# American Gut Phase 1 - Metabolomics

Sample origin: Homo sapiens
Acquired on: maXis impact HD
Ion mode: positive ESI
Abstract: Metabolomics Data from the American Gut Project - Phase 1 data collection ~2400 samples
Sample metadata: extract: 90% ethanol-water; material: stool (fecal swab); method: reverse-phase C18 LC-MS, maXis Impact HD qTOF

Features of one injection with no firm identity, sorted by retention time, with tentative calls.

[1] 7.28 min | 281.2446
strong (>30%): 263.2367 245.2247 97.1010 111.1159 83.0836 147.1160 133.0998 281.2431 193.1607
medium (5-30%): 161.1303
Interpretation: Fragments with one fitting formula: 111.1159 C8H15+.

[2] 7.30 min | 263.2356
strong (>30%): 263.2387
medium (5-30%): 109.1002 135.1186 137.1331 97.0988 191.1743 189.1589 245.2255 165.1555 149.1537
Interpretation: Mass differences fit H2O to 245.2255. Fragments with one fitting formula: 109.1002 C8H13+.

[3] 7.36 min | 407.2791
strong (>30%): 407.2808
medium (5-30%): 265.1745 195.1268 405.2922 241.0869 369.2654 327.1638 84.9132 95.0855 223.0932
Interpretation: Fragments with one fitting formula: 95.0855 C7H11+.
